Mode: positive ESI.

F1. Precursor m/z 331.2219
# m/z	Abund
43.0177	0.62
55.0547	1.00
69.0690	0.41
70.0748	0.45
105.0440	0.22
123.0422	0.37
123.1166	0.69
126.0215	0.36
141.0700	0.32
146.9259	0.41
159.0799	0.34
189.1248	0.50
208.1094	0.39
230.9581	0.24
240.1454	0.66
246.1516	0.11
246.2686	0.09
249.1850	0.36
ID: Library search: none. No confident formula. Fragments with one fitting formula: 105.0440 C6H5N2+, 69.0690 C5H9+, 43.0177 C2H3O+. Observed at 11.5 min. CE 20.

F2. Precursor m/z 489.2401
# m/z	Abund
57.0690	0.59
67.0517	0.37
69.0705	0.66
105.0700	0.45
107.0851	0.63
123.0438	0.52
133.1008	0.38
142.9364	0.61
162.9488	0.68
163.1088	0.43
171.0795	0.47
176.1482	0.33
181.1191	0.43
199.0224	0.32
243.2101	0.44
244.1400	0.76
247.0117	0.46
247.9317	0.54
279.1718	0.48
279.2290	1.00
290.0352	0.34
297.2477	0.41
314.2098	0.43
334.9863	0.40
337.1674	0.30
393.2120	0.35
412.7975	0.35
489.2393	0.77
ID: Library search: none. No confident formula. Fragments with one fitting formula: 107.0851 C8H11+, 57.0690 C4H9+. Observed at 11.5 min. CE 20.

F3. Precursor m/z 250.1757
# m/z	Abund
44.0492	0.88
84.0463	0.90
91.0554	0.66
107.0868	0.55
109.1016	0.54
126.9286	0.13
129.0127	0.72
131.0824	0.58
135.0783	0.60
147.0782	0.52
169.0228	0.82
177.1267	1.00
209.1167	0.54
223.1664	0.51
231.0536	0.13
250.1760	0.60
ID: The ion is C13H25NNaO2+. Another ion of the same compound would help confirm this. Observed at 11.5 min. CE 20.

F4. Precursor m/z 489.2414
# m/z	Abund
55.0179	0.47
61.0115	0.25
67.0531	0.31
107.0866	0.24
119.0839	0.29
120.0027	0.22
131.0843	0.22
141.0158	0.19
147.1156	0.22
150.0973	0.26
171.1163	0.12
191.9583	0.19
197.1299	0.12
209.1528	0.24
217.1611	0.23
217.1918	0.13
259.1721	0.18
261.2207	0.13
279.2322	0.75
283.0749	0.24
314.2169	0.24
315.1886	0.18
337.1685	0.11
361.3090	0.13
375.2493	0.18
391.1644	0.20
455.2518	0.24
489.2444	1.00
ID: Ion formula probably C25H38NaO8+. A better scan would help confirm this. Observed at 11.5 min. CE 20.

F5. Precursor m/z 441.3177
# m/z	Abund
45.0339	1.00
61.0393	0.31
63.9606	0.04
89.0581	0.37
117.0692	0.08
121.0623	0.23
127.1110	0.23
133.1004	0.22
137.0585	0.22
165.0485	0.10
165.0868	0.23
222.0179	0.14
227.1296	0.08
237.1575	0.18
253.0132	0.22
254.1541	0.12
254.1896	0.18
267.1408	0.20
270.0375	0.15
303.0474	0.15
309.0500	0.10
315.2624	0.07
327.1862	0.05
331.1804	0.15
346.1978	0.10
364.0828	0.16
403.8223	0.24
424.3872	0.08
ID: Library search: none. No confident formula. Fragments with one fitting formula: 133.1004 C10H13+, 127.1110 C8H15O+, 117.0692 C9H9+. Observed at 11.5 min. CE 20.

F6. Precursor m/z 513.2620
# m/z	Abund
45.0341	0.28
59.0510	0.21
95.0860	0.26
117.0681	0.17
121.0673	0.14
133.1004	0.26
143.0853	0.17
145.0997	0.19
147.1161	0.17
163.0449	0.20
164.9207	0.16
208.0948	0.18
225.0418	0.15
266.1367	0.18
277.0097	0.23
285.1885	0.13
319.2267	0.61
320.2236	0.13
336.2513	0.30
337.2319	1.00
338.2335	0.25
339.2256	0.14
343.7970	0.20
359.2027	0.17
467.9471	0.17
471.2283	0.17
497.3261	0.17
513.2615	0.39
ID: Ion formula probably C24H42NaO10+. Observed at 11.5 min. CE 20.

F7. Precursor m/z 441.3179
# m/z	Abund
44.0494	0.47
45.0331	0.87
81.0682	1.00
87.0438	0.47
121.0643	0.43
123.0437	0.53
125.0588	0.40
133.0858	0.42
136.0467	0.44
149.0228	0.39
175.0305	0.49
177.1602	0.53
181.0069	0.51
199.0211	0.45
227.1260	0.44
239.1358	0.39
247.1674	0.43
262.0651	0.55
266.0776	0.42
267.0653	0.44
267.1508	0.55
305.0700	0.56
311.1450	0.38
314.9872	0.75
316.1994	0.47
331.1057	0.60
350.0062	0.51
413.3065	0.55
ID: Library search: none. No confident formula. Fragments with one fitting formula: 125.0588 C7H9O2+, 123.0437 C7H7O2+, 121.0643 C8H9O+, 87.0438 C4H7O2+, 45.0331 C2H5O+, 44.0494 C2H6N+. Observed at 11.5 min. CE 20.

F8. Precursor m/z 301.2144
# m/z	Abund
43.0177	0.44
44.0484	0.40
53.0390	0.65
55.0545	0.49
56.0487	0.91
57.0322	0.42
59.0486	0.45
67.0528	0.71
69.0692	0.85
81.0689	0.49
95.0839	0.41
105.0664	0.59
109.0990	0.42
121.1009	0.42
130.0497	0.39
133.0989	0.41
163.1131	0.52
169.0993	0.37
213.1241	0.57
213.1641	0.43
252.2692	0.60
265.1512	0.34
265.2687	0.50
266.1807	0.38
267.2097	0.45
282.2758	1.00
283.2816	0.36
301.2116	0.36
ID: Ion formula probably C20H29O2+. A better scan would help confirm this. Observed at 11.5 min. CE 20.

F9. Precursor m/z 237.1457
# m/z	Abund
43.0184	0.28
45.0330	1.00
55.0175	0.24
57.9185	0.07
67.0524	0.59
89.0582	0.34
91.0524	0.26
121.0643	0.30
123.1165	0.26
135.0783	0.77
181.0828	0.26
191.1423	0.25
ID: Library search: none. No confident formula. Fragments with one fitting formula: 123.1165 C9H15+, 55.0175 C3H3O+, 45.0330 C2H5O+. Observed at 11.5 min. CE 20.

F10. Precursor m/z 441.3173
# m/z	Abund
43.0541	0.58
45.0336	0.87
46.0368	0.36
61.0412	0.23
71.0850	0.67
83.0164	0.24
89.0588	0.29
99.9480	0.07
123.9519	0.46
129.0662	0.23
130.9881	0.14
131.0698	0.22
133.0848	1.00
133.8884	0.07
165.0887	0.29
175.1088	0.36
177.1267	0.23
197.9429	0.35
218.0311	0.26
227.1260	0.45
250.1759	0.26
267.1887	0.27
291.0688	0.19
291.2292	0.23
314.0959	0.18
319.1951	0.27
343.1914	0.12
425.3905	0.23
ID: Ion formula probably C25H45O6+. Observed at 11.5 min. CE 20.
Annotated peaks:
  43.0541 = C3H7+
  45.0336 = C2H5O+
  71.0850 = C5H11+
  131.0698 = C6H11O3+
  177.1267 = C12H17O+
  227.1260 = C12H19O4+
  291.2292 = C19H31O2+
Possible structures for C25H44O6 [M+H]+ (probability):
  CCCCCCCCCc1ccc(OCCOCCOCCOCCOCCO)cc1 (0.45)
  none of these (0.55)

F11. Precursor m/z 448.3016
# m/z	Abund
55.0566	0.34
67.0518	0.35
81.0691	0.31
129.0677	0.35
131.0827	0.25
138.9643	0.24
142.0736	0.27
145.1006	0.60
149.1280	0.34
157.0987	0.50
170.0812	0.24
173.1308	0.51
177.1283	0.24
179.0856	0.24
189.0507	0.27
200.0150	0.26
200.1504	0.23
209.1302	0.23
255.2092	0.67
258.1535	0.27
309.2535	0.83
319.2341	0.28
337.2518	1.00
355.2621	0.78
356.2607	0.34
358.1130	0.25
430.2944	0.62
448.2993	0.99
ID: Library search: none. No confident formula. Fragments with one fitting formula: 173.1308 C13H17+, 145.1006 C11H13+, 81.0691 C6H9+. Observed at 11.5 min. CE 20.

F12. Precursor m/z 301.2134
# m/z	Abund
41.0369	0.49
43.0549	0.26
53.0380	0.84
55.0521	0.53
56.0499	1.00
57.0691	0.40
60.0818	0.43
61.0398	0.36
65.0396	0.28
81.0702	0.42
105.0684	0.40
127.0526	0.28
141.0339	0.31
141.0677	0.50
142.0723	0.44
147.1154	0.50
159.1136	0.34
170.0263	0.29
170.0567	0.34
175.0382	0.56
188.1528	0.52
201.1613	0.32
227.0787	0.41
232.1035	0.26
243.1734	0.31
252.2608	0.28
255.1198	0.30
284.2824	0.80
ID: Ion formula probably C20H29O2+. Much of the strong signal is not assigned to this ion. Observed at 11.5 min. CE 20.

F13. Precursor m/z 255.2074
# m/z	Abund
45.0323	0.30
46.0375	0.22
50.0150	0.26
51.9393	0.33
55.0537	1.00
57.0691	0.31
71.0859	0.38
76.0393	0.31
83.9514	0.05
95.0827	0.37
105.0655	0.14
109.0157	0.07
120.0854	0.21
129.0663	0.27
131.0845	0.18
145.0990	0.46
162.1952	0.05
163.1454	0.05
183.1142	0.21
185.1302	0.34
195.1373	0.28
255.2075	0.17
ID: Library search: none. No confident formula. Fragments with one fitting formula: 105.0655 C3H9N2O2+, 76.0393 C2H6NO2+, 57.0691 C4H9+, 55.0537 C4H7+. Observed at 11.5 min. CE 20.

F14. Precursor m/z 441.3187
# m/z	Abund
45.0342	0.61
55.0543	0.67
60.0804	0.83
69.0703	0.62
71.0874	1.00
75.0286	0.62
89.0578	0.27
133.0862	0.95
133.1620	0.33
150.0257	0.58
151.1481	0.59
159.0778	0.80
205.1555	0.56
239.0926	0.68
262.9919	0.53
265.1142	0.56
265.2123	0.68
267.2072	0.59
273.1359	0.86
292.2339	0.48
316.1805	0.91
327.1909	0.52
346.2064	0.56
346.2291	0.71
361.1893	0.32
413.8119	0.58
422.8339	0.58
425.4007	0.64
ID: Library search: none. No confident formula. Fragments with one fitting formula: 60.0804 C3H10N+, 55.0543 C4H7+. The spectrum may be mixed. Observed at 11.5 min. CE 20.

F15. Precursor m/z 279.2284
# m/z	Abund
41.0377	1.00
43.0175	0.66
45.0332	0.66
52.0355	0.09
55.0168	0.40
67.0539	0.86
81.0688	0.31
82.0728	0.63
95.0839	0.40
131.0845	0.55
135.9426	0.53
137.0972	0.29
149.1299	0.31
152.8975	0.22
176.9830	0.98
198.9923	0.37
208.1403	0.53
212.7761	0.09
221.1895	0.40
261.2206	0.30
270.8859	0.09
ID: The ion is C18H31O2+. A better scan would help confirm this. Observed at 11.5 min. CE 20.
Annotated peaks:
  41.0377 = C3H5+
  43.0175 = C2H3O+
  45.0332 = C2H5O+
  55.0168 = C3H3O+
  67.0539 = C5H7+
  81.0688 = C6H9+
  95.0839 = C7H11+
  131.0845 = C10H11+

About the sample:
Organism: Homo sapiens
MS platform: Bruker TIMS tof MS
Material: urine
Extract: FASP residue (concentrate)
Sample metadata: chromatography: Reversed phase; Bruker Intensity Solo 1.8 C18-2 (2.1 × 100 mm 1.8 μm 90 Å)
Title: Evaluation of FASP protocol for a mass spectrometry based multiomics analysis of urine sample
